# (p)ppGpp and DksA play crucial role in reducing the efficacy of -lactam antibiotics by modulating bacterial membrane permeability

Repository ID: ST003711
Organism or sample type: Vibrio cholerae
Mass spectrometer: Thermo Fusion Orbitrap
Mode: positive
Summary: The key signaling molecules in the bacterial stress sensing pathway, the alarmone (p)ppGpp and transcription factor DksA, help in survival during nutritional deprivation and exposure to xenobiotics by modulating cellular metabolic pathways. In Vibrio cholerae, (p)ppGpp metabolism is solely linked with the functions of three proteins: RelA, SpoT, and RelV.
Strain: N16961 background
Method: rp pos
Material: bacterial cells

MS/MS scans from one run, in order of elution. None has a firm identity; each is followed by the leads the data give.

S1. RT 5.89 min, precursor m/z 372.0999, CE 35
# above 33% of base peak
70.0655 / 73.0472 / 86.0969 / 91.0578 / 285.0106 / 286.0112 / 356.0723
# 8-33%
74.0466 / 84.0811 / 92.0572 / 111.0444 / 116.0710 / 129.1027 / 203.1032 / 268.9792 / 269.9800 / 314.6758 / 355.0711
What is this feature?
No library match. Formula: undetermined. By mass alone: 129.1027 C6H13N2O+, 116.0710 C5H10NO2+, 111.0444 C6H7O2+, 86.0969 C5H12N+, 84.0811 C5H10N+, 70.0655 C4H8N+. Commonly read as 86.0969 (leucine or isoleucine immonium), 70.0655 (proline immonium), though other structures fit. The spectrum may be mixed.

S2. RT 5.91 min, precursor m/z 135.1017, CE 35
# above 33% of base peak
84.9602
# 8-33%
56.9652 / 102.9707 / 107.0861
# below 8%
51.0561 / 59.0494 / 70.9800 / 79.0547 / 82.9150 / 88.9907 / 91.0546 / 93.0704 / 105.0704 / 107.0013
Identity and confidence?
Ion formula probably C6H15O3+. Some main peaks are unassigned, so the spectrum may be mixed. The spectrum may be mixed.

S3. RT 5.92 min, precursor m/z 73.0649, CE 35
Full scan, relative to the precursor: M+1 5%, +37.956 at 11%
# above 33% of base peak
55.0545 [C4H7+] / 73.0651 [C4H9O+ (precursor)]
# 8-33%
54.4036 / 70.2684
Best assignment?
The ion is C4H9O+. A better scan would help confirm this. Estimated probability 0.97.
Ranked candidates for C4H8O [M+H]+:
- 2-methylpropanal, CC(C)C=O (13%)
- Butanone, CCC(C)=O (7%)
- none of these (80%)

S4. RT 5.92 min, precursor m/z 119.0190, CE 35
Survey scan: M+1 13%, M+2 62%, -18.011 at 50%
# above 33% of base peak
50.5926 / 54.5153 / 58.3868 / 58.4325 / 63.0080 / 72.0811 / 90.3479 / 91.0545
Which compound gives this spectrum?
Likely magnesium adduct ion: MgC2H7O4+. A better scan would help confirm this. Estimated probability 0.64.

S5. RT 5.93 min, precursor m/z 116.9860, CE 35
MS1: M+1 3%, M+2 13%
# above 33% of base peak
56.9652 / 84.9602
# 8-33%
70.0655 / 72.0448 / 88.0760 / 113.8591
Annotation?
Likely inorganic or metal-containing ion. A better scan would help confirm this. Estimated probability 0.78.

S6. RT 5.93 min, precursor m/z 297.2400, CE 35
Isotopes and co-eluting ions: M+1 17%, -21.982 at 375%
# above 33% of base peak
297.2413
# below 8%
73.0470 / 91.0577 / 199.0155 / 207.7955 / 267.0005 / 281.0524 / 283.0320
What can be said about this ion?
The ion is C16H34NaO3+. Another ion of the same compound would help confirm this.

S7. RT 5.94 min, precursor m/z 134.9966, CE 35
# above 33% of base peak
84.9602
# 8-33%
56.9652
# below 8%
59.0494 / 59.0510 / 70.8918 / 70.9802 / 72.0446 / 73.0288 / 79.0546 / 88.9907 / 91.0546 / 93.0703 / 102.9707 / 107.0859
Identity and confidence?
Likely calcium adduct ion: CaC2H7O4+. Estimated probability 0.78. The spectrum may be mixed.

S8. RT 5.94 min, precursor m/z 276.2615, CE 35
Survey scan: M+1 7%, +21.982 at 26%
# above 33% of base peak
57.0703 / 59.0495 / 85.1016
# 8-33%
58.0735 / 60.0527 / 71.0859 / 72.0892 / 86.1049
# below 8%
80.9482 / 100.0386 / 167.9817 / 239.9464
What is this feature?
Ion C16H35O3+, likely [M+H]+ of C16H34O3; structure open. The selected precursor is its M+1 isotope peak. Estimated probability 0.92.

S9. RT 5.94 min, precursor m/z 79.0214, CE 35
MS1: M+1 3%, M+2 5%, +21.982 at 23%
# above 33% of base peak
63.9982 / 79.0217 [C2H7OS+ (precursor)]
# 8-33%
61.0109 [C2H5S+]
# below 8%
50.1475 / 52.1478 / 52.3303 / 53.5869 / 60.2610 / 62.0188 / 75.3294
Which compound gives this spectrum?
C2H6OS, seen as [M+H]+; assigned to Dimethyl sulfoxide, C[S+](C)[O-]. Estimated probability 0.90.
Ranked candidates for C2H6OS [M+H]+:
- Dimethyl sulfoxide, C[S+](C)[O-] (90%)
- none of these (10%)

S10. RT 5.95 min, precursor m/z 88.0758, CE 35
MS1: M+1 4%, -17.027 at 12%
# above 33% of base peak
88.0762 [C4H10NO+ (precursor)]
# 8-33%
70.0654 [C4H8N+]
# below 8%
53.6757 / 73.6570 / 85.0334
Identity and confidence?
The ion is C4H10NO+. A better scan would help confirm this. Estimated probability 0.98.

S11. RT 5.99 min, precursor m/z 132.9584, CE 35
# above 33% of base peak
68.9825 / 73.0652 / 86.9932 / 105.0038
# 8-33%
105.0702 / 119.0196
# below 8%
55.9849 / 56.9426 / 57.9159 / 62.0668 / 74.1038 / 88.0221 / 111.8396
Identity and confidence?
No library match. Formula: undetermined. The spectrum may be mixed.

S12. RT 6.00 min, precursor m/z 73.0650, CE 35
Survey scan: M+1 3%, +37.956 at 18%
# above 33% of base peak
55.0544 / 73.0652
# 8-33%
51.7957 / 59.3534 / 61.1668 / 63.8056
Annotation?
The ion is C4H9O+. A better scan would help confirm this.

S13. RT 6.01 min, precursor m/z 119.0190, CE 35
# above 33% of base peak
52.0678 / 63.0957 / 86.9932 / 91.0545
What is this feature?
Likely magnesium adduct ion: MgC2H7O4+. A better scan would help confirm this. Estimated probability 0.73. The spectrum may be mixed.

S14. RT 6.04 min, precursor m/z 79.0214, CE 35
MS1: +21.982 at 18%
# above 33% of base peak
63.9982 / 79.0217 [C2H7OS+ (precursor)]
# 8-33%
61.0109 [C2H5S+] / 62.0188
# below 8%
56.7534 / 68.3554
What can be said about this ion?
C2H6OS, seen as [M+H]+; assigned to Dimethyl sulfoxide, C[S+](C)[O-]. Estimated probability 0.90.
Ranked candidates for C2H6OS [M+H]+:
- Dimethyl sulfoxide, C[S+](C)[O-] (90%)
- none of these (10%)

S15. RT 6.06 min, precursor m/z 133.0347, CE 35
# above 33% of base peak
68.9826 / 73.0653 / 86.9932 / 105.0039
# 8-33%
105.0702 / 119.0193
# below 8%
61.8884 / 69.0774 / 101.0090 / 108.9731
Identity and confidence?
Likely magnesium adduct ion: MgC3H9O4+. Estimated probability 0.97. The spectrum may be mixed.
